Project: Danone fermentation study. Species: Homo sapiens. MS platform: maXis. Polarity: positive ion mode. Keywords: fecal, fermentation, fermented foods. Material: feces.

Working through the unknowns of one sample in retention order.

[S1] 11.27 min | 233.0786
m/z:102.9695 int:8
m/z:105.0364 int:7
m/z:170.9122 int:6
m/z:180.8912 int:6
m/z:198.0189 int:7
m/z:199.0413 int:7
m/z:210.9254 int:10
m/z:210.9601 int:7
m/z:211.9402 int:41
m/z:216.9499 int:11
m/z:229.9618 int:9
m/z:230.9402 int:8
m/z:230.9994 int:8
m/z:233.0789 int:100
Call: Ion formula C11H14NaO4+; adduct and structure open. This ion alone may not settle the call.

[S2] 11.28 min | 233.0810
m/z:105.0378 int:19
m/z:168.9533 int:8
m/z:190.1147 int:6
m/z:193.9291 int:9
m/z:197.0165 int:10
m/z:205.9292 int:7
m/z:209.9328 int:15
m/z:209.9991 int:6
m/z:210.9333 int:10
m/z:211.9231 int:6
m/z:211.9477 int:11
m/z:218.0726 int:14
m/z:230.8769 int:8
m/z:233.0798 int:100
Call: Best ion formula, uncertain: C13H13O4+. A better scan would help confirm this.

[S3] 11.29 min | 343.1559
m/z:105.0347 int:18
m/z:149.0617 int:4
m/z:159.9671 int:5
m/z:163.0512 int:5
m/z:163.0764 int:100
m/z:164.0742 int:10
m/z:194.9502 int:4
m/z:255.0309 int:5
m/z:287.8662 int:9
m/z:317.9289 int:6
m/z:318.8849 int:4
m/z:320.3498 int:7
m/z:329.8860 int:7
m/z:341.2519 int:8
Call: Ion formula C20H23O5+; adduct and structure open. A better scan would help confirm this.

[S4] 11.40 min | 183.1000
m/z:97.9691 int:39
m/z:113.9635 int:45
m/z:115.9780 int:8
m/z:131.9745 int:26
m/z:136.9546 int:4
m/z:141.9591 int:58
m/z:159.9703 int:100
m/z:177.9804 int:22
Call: Likely inorganic or metal-containing ion.

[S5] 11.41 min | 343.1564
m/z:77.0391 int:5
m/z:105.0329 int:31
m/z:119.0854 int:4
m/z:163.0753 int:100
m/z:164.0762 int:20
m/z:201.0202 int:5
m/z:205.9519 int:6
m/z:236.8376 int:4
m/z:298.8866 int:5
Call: Formula candidates: C20H24ClN2O+, score 0.41. Low-mass fragments fit 77.0391 C6H5+.

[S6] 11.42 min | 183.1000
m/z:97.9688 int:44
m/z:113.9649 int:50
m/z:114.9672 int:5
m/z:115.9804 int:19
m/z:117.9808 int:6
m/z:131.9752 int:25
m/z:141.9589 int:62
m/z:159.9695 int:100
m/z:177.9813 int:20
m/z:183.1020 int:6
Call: Likely inorganic or metal-containing ion.

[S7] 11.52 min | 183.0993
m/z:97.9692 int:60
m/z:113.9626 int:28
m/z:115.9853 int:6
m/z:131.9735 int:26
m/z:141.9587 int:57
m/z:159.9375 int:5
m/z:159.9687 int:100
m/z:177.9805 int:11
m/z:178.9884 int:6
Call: Likely inorganic or metal-containing ion.

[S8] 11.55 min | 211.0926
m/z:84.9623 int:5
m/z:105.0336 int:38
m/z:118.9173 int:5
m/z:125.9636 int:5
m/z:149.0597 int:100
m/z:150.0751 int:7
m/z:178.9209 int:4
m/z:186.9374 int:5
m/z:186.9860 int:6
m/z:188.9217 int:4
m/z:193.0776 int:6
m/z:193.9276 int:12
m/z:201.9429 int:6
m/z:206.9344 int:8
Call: Best ion formula, uncertain: C9H16NaO4+. A better scan would help confirm this.

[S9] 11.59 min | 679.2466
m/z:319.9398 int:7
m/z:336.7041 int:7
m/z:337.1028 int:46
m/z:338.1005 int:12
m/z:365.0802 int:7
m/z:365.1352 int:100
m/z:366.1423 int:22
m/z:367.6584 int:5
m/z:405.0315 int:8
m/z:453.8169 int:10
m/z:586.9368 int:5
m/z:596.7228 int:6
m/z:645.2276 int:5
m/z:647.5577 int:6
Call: Best ion formula, uncertain: C35H35N8O5S+. A better scan would help confirm this.
Possible structures for C35H34N8O5S [M+H]+ (probability): [C-]#[N+]C(=Cc1cc2c(s1)-c1ccc(N(C)CCOC(=O)NCc3ccc(COc4nc(N)nc5nc[nH]c45)cc3)cc1C2(C)C)C(=O)OC (19%); COC(=O)C(C#N)=Cc1cc2c(s1)-c1ccc(N(C)CCOC(=O)NCc3ccc(COc4nc(N)nc5nc[nH]c45)cc3)cc1C2(C)C (9%); none of these (72%)

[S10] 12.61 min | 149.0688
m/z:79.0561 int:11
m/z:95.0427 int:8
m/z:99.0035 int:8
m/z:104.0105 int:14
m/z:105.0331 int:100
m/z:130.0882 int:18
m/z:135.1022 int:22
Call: Precursor loses C2H7N to 104.0105.

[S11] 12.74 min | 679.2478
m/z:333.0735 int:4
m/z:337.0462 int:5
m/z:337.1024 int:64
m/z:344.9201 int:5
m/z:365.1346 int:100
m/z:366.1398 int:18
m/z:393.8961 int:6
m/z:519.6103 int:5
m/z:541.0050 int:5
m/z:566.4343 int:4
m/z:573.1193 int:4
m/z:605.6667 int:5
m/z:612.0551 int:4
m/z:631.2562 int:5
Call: C35H35N8O5S+; most likely C35H34N8O5S as [M+H]+. No structure assigned. A better scan would help confirm this.
Possible structures for C35H34N8O5S [M+H]+ (probability): [C-]#[N+]C(=Cc1cc2c(s1)-c1ccc(N(C)CCOC(=O)NCc3ccc(COc4nc(N)nc5nc[nH]c45)cc3)cc1C2(C)C)C(=O)OC (24%); COC(=O)C(C#N)=Cc1cc2c(s1)-c1ccc(N(C)CCOC(=O)NCc3ccc(COc4nc(N)nc5nc[nH]c45)cc3)cc1C2(C)C (12%); none of these (64%)

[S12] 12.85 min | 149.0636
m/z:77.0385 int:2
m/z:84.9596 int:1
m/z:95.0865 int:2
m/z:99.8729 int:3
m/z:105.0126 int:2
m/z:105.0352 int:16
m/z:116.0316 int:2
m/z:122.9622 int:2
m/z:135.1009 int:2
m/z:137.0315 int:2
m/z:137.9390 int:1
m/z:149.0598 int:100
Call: Unknown.

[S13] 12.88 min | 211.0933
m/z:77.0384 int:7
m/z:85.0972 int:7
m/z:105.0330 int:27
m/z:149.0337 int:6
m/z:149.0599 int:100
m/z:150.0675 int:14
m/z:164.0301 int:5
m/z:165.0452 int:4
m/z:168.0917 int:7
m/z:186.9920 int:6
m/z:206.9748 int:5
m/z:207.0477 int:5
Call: Best ion formula, uncertain: C9H16NaO4+. This spectrum alone may not be enough to confirm it.
